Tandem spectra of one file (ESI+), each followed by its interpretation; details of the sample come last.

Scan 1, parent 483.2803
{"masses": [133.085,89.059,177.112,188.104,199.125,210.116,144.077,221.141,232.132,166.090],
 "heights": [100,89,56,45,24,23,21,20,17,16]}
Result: Fragments with one fitting formula: 89.059 C4H9O2+. Commonly read as 89.059 (polyethylene glycol unit), though other structures fit. No formula scored well. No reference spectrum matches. tR 204 s.

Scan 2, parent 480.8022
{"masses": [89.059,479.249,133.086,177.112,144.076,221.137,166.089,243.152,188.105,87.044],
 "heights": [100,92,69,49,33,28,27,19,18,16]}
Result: Fragments with one fitting formula: 89.059 C4H9O2+, 87.044 C4H7O2+. Commonly read as 89.059 (polyethylene glycol unit), though other structures fit. No formula scored well. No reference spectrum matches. tR 205 s.

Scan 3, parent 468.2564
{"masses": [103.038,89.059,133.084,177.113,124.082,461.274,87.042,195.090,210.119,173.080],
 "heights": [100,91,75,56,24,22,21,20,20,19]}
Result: Fragments with one fitting formula: 103.038 C4H7O3+, 89.059 C4H9O2+. Commonly read as 89.059 (polyethylene glycol unit), though other structures fit. No formula scored well. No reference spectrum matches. tR 205 s.

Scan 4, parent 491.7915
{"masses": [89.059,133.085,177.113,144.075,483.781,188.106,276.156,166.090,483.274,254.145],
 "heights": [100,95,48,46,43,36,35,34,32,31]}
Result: Fragments with one fitting formula: 89.059 C4H9O2+. Commonly read as 89.059 (polyethylene glycol unit), though other structures fit. No formula scored well. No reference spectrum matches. tR 205 s.

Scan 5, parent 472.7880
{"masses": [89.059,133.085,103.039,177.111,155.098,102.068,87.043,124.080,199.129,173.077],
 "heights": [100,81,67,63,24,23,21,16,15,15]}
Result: Fragments with one fitting formula: 103.039 C4H7O3+, 89.059 C4H9O2+, 87.043 C4H7O2+. Commonly read as 89.059 (polyethylene glycol unit), though other structures fit. No formula scored well. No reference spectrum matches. tR 206 s.

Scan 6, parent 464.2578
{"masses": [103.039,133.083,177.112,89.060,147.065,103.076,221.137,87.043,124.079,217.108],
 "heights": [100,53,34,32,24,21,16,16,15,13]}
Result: Fragments with one fitting formula: 103.076 C5H11O2+, 103.039 C4H7O3+, 89.060 C4H9O2+, 87.043 C4H7O2+. Commonly read as 89.060 (polyethylene glycol unit), though other structures fit. No formula scored well. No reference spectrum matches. tR 206 s.

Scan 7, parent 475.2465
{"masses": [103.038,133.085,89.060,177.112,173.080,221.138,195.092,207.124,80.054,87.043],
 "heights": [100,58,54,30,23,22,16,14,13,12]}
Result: Probably not a sample metabolite as such: magnesium adduct ion, MgC15H39N4O11+. Estimated probability 0.55. tR 206 s.

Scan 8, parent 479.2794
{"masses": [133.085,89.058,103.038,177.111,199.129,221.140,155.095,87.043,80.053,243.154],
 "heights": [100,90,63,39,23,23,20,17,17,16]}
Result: Fragments with one fitting formula: 87.043 C4H7O2+. No formula scored well. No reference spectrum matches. tR 206 s.

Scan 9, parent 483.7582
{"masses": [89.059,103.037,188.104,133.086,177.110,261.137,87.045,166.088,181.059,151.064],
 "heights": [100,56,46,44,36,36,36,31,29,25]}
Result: Fragments with one fitting formula: 133.086 C6H13O3+, 89.059 C4H9O2+, 87.045 C4H7O2+. Commonly read as 133.086 (polyethylene glycol unit), 89.059 (polyethylene glycol unit), though other structures fit. No formula scored well. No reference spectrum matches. tR 207 s.

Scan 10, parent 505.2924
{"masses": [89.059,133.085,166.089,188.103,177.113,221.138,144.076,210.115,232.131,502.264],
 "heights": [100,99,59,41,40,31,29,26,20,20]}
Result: Fragments with one fitting formula: 144.076 C5H10N3O2+, 89.059 C4H9O2+. Commonly read as 89.059 (polyethylene glycol unit), though other structures fit. No formula scored well. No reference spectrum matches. tR 207 s.

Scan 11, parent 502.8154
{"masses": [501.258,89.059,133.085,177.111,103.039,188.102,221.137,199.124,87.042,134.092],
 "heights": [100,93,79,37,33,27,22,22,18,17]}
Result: Fragments with one fitting formula: 103.039 C4H7O3+, 89.059 C4H9O2+. Commonly read as 89.059 (polyethylene glycol unit), though other structures fit. No formula scored well. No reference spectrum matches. tR 208 s.

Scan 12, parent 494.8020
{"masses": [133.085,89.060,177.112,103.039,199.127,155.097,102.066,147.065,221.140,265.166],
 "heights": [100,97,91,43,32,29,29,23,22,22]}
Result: Fragments with one fitting formula: 103.039 C4H7O3+, 102.066 C3H8N3O+, 89.060 C4H9O2+. Commonly read as 89.060 (polyethylene glycol unit), though other structures fit. No formula scored well. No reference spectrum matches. tR 208 s.

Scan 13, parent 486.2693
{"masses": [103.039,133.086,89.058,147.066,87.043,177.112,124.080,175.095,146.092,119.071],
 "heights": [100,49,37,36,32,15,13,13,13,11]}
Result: Fragments with one fitting formula: 119.071 C5H11O3+, 103.039 C4H7O3+, 87.043 C4H7O2+. No formula scored well. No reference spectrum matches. tR 208 s.

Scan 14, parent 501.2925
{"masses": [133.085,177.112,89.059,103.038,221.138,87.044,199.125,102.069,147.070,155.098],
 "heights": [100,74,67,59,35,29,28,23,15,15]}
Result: Best ion formula, uncertain: C22H45O12+. This scan alone may not settle the call. Estimated probability 0.78. tR 209 s.
Peak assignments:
m/z 87.044 C4H7O2+
m/z 89.059 C4H9O2+
m/z 103.038 C4H7O3+
m/z 133.085 C6H13O3+
m/z 177.112 C8H17O4+
m/z 221.138 C10H21O5+

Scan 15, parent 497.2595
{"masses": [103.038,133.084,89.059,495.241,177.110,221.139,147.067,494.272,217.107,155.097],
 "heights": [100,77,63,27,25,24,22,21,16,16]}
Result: Fragments with one fitting formula: 103.038 C4H7O3+, 89.059 C4H9O2+. Commonly read as 89.059 (polyethylene glycol unit), though other structures fit. No formula scored well. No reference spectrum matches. tR 209 s.

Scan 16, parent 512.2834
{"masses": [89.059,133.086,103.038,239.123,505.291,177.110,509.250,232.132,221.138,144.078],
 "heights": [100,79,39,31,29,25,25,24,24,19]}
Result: Fragments with one fitting formula: 103.038 C4H7O3+, 89.059 C4H9O2+. Commonly read as 89.059 (polyethylene glycol unit), though other structures fit. No formula scored well. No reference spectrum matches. tR 209 s.

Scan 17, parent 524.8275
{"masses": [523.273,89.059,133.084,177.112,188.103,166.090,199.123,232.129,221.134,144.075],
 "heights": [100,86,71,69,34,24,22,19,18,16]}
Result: Fragments with one fitting formula: 89.059 C4H9O2+. Commonly read as 89.059 (polyethylene glycol unit), though other structures fit. No formula scored well. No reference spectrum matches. tR 210 s.

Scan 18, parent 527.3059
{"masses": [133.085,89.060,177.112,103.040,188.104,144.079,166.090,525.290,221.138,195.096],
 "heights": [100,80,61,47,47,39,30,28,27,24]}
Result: Best ion formula, uncertain: C24H47O12+. This scan alone may not settle the call. Estimated probability 0.81. tR 211 s.
Peak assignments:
m/z 89.060 C4H9O2+
m/z 103.040 C4H7O3+
m/z 133.085 C6H13O3+
m/z 177.112 C8H17O4+
m/z 221.138 C10H21O5+

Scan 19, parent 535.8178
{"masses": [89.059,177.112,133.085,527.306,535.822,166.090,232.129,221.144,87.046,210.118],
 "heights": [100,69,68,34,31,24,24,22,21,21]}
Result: Fragments with one fitting formula: 89.059 C4H9O2+. Commonly read as 89.059 (polyethylene glycol unit), though other structures fit. No formula scored well. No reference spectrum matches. tR 211 s.

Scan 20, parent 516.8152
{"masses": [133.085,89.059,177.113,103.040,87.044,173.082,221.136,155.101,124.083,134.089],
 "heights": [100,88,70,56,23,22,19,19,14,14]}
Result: Fragments with one fitting formula: 103.040 C4H7O3+, 89.059 C4H9O2+, 87.044 C4H7O2+. Commonly read as 89.059 (polyethylene glycol unit), though other structures fit. No formula scored well. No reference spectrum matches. tR 211 s.

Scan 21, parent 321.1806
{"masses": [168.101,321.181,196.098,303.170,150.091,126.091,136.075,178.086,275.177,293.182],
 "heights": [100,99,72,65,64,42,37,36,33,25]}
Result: C17H25N2O4+; most likely C17H24N2O4 as [M+H]+. No structure assigned. Estimated probability 0.90. tR 211 s.
Peak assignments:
m/z 126.091 C7H12NO+
m/z 136.075 C8H10NO+
m/z 150.091 C9H12NO+
m/z 168.101 C9H14NO2+
m/z 178.086 C10H12NO2+
m/z 303.170 C17H23N2O3+ (loss of H2O)
m/z 321.181 C17H25N2O4+ precursor

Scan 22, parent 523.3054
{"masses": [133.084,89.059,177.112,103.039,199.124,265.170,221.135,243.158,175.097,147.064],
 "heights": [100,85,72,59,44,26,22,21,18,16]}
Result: Fragments with one fitting formula: 103.039 C4H7O3+, 89.059 C4H9O2+. Commonly read as 89.059 (polyethylene glycol unit), though other structures fit. No formula scored well. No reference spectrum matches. tR 212 s.

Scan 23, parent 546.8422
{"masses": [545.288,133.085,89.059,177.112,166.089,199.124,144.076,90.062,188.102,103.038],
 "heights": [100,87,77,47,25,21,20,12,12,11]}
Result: Fragments with one fitting formula: 103.038 C4H7O3+, 89.059 C4H9O2+. Commonly read as 89.059 (polyethylene glycol unit), though other structures fit. No formula scored well. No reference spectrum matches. tR 212 s.

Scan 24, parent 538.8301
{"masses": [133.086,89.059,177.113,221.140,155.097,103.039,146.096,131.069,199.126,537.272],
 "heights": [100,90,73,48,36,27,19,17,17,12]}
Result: Fragments with one fitting formula: 146.096 C10H12N+, 133.086 C6H13O3+, 103.039 C4H7O3+, 89.059 C4H9O2+. Commonly read as 133.086 (polyethylene glycol unit), 89.059 (polyethylene glycol unit), though other structures fit. No formula scored well. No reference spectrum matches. tR 212 s.

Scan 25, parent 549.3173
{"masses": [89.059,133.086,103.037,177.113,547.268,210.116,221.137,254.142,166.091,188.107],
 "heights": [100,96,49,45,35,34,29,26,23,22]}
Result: Fragments with one fitting formula: 89.059 C4H9O2+. Commonly read as 89.059 (polyethylene glycol unit), though other structures fit. No formula scored well. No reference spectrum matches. tR 213 s.

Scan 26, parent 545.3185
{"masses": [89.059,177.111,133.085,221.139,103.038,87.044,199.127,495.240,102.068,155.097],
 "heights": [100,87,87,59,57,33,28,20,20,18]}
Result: Best ion formula, uncertain: C24H49O13+. Estimated probability 0.84. tR 213 s.
Peak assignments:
m/z 87.044 C4H7O2+
m/z 89.059 C4H9O2+
m/z 133.085 C6H13O3+
m/z 177.111 C8H17O4+

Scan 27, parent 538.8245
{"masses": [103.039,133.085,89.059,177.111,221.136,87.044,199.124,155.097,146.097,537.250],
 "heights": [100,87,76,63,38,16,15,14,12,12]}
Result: Fragments with one fitting formula: 103.039 C4H7O3+, 89.059 C4H9O2+, 87.044 C4H7O2+. Commonly read as 89.059 (polyethylene glycol unit), though other structures fit. No formula scored well. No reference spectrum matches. tR 213 s.

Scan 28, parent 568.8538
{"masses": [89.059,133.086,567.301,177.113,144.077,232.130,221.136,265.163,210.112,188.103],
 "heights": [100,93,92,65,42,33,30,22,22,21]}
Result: Fragments with one fitting formula: 133.086 C6H13O3+, 89.059 C4H9O2+. Commonly read as 133.086 (polyethylene glycol unit), 89.059 (polyethylene glycol unit), though other structures fit. No formula scored well. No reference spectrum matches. tR 214 s.

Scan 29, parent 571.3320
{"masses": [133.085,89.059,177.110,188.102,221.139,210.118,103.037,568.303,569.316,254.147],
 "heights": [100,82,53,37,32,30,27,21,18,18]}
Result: Best ion formula, uncertain: C26H51O13+. This ion alone may not settle the call. tR 215 s.

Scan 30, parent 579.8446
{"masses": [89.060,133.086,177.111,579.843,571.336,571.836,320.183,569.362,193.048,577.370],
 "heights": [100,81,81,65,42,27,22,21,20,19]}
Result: Fragments with one fitting formula: 89.060 C4H9O2+. Commonly read as 89.060 (polyethylene glycol unit), though other structures fit. No formula scored well. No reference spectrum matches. tR 215 s.

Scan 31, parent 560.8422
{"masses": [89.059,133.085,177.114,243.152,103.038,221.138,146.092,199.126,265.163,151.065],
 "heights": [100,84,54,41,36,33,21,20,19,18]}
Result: Fragments with one fitting formula: 103.038 C4H7O3+, 89.059 C4H9O2+. Commonly read as 89.059 (polyethylene glycol unit), though other structures fit. No formula scored well. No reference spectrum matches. tR 215 s.

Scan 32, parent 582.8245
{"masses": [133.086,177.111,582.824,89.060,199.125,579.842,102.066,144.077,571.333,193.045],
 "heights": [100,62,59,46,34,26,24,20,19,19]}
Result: Fragments with one fitting formula: 102.066 C3H8N3O+, 89.060 C4H9O2+. Commonly read as 89.060 (polyethylene glycol unit), though other structures fit. No formula scored well. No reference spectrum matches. tR 215 s.

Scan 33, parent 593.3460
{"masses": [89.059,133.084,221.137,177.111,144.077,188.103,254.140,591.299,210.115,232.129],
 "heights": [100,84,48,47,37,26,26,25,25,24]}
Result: Fragments with one fitting formula: 89.059 C4H9O2+. Commonly read as 89.059 (polyethylene glycol unit), though other structures fit. No formula scored well. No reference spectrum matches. tR 216 s.

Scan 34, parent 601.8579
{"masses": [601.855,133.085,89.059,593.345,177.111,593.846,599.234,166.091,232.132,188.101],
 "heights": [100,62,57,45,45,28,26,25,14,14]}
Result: Fragments with one fitting formula: 89.059 C4H9O2+. Commonly read as 89.059 (polyethylene glycol unit), though other structures fit. No formula scored well. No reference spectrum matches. tR 216 s.

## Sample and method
Source: Homo sapiens
Mass spectrometer: maXis impact HD
This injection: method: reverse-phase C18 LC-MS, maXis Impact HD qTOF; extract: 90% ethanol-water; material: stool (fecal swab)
Project: American Gut Phase 1 - Metabolomics
MassIVE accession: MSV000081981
